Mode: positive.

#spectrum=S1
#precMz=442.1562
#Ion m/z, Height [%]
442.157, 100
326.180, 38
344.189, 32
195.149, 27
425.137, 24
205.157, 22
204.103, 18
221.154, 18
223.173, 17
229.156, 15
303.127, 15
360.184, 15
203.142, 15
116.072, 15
Unassigned. Eluted at 2.9 min.

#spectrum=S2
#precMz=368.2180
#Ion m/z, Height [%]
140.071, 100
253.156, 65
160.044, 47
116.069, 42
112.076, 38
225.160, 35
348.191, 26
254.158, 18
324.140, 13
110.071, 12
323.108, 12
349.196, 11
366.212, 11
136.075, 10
C18H30N3O5+; most likely C18H29N3O5 as [M+H]+. No structure assigned. Eluted at 2.9 min.
Structure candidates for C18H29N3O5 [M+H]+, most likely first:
CCC(C)C(NC(=O)C1CCCN1C(C)=O)C(=O)N1CCCC1C(=O)O (in silico) (8%)
CC(=O)N1CCCC1C(=O)NC(CC(C)C)C(=O)N1CCCC1C(=O)O (in silico) (6%)
not listed (86%)
Fragment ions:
m/z 110.071 C5H8N3+
m/z 112.076 C6H10NO+
m/z 136.075 C8H10NO+
m/z 140.071 C7H10NO2+
m/z 225.160 C12H21N2O2+
m/z 253.156 C13H21N2O3+

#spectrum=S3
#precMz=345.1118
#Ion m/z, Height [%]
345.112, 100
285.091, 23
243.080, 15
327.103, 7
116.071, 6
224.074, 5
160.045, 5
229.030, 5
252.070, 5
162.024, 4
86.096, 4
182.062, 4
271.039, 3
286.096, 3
Best ion formula, uncertain: C14H21N2O6S+. Eluted at 2.9 min.
Fragment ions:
m/z 86.096 C5H12N+
m/z 116.071 C5H10NO2+
m/z 162.024 C8H6N2S+•
m/z 224.074 C11H14NO2S+
m/z 243.080 C10H15N2O3S+
m/z 252.070 C12H14NO3S+
m/z 271.039 C10H11N2O5S+
m/z 285.091 C12H17N2O4S+
m/z 327.103 C14H19N2O5S+
m/z 345.112 C14H21N2O6S+ precursor

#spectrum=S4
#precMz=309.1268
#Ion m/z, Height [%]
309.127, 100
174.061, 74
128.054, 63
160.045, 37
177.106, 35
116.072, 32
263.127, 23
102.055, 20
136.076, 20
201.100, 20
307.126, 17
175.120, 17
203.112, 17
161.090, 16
Best ion formula, uncertain: C15H21N2O3S+. Eluted at 3.0 min.

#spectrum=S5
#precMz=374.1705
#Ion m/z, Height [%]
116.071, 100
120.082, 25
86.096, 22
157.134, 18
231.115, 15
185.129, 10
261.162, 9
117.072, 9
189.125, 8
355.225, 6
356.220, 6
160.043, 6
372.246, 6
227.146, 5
C19H24N3O5+; most likely C19H23N3O5 as [M+H]+. No structure assigned. Eluted at 3.0 min.
Structure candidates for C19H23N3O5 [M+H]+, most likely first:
O=C1CCC(C(=O)NC(Cc2ccccc2)C(=O)N2CCCC2C(=O)O)N1 (20%)
C=C(NC(C)=O)C(=O)NC(Cc1ccccc1)C(=O)N1CCCC1C(=O)O (in silico) (4%)
not listed (76%)
Fragment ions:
m/z 86.096 C5H12N+
m/z 116.071 C5H10NO2+
m/z 157.134 C8H17N2O+
m/z 185.129 C9H17N2O2+

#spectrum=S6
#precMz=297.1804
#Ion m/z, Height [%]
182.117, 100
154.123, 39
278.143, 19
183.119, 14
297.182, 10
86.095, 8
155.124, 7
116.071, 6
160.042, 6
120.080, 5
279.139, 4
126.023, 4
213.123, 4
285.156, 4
C15H25N2O4+; most likely C15H24N2O4 as [M+H]+. No structure assigned. This scan alone may not settle the call. Eluted at 3.0 min.
Fragment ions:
m/z 116.071 C5H10NO2+
m/z 154.123 C9H16NO+
m/z 182.117 C10H16NO2+
m/z 297.182 C15H25N2O4+ precursor

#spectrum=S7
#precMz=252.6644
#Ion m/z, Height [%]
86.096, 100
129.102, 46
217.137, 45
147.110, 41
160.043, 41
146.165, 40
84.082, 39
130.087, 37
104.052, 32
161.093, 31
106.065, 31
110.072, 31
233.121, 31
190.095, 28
Not annotated. Eluted at 3.0 min.

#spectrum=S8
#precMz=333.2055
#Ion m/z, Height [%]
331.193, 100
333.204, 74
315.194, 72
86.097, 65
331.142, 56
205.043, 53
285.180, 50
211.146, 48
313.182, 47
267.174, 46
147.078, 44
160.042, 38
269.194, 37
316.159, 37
Small ions: 86.097 C5H12N+. Often a marker: 86.097 (leucine or isoleucine immonium); isomers are possible. Eluted at 3.0 min.

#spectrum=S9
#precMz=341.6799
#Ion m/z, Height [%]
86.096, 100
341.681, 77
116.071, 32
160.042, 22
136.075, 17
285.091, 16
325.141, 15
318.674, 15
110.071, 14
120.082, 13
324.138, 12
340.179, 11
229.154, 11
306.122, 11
Small ions: 116.071 C5H10NO2+, 86.096 C5H12N+. Often a marker: 86.096 (leucine or isoleucine immonium); isomers are possible. Eluted at 3.1 min.

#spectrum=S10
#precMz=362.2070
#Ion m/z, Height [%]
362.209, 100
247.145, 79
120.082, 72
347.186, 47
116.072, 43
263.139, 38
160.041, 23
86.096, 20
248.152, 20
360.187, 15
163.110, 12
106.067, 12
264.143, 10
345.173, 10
Best ion formula, uncertain: C19H28N3O4+. This scan alone may not settle the call. Eluted at 3.1 min.

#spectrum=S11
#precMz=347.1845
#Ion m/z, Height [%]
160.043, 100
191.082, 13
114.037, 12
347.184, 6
Best ion formula, uncertain: C20H27O5+. This scan alone may not settle the call. Some main peaks are unassigned, so the spectrum may be mixed. Eluted at 3.1 min.

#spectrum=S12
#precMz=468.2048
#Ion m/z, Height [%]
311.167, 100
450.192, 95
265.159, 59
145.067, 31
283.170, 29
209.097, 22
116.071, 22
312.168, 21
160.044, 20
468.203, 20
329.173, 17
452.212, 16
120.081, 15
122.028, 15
Best ion formula, uncertain: C23H34NO7S+. Eluted at 3.1 min.
Fragment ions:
m/z 116.071 C5H10NO2+
m/z 120.081 C8H10N+
m/z 122.028 C3H8NO2S+
m/z 160.044 C6H10NO2S+
m/z 209.097 C15H13O+
m/z 265.159 C19H21O+
m/z 283.170 C19H23O2+
m/z 311.167 C17H27O3S+
m/z 450.192 C23H32NO6S+
m/z 468.203 C23H34NO7S+ precursor

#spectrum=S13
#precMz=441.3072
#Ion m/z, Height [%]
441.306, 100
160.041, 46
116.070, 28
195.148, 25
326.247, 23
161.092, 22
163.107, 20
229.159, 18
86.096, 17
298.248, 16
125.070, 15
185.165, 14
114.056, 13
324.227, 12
Best ion formula, uncertain: C22H41N4O5+. This scan alone may not settle the call. Eluted at 3.1 min.
Fragment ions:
m/z 86.096 C5H12N+
m/z 114.056 C5H8NO2+
m/z 116.070 C5H10NO2+
m/z 125.070 C6H9N2O+
m/z 161.092 C6H13N2O3+
m/z 163.107 C6H15N2O3+
m/z 185.165 C10H21N2O+
m/z 195.148 C11H19N2O+
m/z 229.159 C16H21O+
m/z 298.248 C16H32N3O2+
m/z 324.227 C17H30N3O3+
m/z 441.306 C22H41N4O5+ precursor

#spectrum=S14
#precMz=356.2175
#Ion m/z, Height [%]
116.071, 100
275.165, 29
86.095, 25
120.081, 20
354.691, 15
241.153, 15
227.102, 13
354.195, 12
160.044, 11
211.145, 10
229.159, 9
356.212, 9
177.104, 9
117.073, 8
Best ion formula, uncertain: C17H30N3O5+. This scan alone may not settle the call. Eluted at 3.1 min.
Fragment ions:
m/z 116.071 C5H10NO2+
m/z 120.081 C8H10N+
m/z 211.145 C11H19N2O2+
m/z 227.102 C10H15N2O4+
m/z 229.159 C16H21O+

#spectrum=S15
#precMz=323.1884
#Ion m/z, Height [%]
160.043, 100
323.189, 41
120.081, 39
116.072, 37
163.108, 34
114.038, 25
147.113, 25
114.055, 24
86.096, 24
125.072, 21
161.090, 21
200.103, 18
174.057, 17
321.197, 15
Small ions: 120.081 C8H10N+, 114.055 C5H8NO2+, 86.096 C5H12N+. Often a marker: 120.081 (phenylalanine immonium), 86.096 (leucine or isoleucine immonium); isomers are possible. Eluted at 3.2 min.

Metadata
Source: Mus musculus
Mass spectrometer: maXis
Preparation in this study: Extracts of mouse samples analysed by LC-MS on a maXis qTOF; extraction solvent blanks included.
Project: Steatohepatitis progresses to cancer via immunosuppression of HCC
